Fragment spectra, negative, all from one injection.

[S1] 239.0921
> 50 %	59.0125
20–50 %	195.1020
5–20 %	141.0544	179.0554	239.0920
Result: Tentative composition C12H15O5-. This spectrum alone may not be enough to confirm it. Collision energy 27.5.

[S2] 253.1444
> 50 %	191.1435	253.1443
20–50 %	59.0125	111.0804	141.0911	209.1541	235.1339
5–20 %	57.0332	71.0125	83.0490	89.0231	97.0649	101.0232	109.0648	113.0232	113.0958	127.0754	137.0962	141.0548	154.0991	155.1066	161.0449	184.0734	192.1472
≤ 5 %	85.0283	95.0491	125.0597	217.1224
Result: Losses from the precursor: H2O to 235.1339, CO2 to 209.1541. No formula scored well. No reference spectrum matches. Collision energy 27.5.

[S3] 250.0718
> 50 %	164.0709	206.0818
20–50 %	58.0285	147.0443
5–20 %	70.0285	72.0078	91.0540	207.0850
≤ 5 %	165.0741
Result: Losses from the precursor: CO2 to 206.0818, C3H2O3 to 164.0709. No formula scored well. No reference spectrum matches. Collision energy 27.5.

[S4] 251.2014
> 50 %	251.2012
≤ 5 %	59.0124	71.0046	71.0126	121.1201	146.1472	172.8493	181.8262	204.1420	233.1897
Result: Tentative composition C16H27O2-. Collision energy 27.5.

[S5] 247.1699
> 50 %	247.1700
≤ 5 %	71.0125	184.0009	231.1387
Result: Tentative composition C16H23O2-. Collision energy 27.5.

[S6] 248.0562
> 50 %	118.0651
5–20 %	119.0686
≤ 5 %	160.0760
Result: Likely formula C12H11NO5 ([M-H]-, ion C12H10NO5-). Collision energy 27.5.

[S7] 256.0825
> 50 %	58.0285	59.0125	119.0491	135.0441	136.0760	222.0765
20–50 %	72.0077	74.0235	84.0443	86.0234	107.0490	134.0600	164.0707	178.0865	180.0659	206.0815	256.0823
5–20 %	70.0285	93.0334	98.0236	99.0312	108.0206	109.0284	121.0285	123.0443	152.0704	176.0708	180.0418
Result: Likely formula C11H15NO6 ([M-H]-, ion C11H14NO6-). Collision energy 27.5.

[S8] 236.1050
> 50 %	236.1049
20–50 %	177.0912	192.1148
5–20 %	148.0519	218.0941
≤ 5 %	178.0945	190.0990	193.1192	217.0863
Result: Losses from the precursor: H2O to 218.0941, CO2 to 192.1148. No formula scored well. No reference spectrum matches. Collision energy 27.5.

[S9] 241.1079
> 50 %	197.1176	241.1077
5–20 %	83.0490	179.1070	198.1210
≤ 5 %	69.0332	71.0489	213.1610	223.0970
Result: Tentative composition C12H17O5-. This spectrum alone may not be enough to confirm it. Collision energy 27.5.

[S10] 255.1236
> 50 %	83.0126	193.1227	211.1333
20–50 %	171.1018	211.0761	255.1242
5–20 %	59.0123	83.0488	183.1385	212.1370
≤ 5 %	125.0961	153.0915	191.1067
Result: Tentative composition C13H19O5-. This spectrum alone may not be enough to confirm it. Collision energy 27.5.

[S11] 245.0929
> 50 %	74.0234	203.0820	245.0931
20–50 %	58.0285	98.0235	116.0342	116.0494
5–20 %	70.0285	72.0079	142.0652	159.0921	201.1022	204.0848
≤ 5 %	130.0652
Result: Tentative composition C13H13N2O3-. This spectrum alone may not be enough to confirm it. Collision energy 27.5.

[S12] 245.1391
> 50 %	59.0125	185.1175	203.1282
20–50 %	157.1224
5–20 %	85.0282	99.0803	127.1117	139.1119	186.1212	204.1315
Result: Losses from the precursor: C2H2O to 203.1282, C2H4O2 to 185.1175. No formula scored well. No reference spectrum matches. Collision energy 27.5.

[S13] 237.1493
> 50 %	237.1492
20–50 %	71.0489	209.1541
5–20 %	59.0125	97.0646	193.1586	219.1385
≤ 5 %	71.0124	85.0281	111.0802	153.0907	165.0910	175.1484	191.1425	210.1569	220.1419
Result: Tentative composition C14H21O3-. This spectrum alone may not be enough to confirm it. Collision energy 27.5.

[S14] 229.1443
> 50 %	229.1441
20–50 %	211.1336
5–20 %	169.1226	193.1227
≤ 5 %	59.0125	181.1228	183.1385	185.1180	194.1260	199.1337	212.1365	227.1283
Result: Losses from the precursor: H2O to 211.1336, CH2O to 199.1337, 2 H2O to 193.1227, C2H4O2 to 169.1226. No formula scored well. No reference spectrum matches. Collision energy 27.5.

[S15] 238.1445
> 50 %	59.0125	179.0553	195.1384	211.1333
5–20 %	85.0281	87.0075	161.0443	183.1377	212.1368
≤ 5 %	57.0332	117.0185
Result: Tentative composition C13H20NO3-. Collision energy 27.5.

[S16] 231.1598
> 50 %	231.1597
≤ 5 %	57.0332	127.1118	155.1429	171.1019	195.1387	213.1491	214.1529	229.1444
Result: Losses from the precursor: H2O to 213.1491, 2 H2O to 195.1387. No formula scored well. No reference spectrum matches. Collision energy 27.5.

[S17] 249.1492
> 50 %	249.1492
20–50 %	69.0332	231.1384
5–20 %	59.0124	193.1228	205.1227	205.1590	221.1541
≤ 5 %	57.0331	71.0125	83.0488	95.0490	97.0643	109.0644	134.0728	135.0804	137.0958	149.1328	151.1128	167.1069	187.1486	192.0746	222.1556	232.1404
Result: Tentative composition C15H21O3-. This spectrum alone may not be enough to confirm it. Collision energy 27.5.

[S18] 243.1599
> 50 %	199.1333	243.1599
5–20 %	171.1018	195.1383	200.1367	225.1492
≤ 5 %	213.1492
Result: Likely formula C13H24O4 ([M-H]-, ion C13H23O4-). Collision energy 27.5.

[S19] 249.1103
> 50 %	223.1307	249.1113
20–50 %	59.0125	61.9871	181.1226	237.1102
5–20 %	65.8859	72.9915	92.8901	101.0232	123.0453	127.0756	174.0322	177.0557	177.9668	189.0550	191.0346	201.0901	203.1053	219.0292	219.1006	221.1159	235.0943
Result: Losses from the precursor: CO to 221.1159, CH2O to 219.1006, CH2O2 to 203.1053. Fragments with one fitting formula: 123.0453 C7H7O2-. No formula scored well. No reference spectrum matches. Collision energy 27.5.

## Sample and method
Study organism: Passiflora edulis
MS platform: Q Exactive
Project: Reference metabolome of Passiflora edulis, several tissues, redundant spectra removed
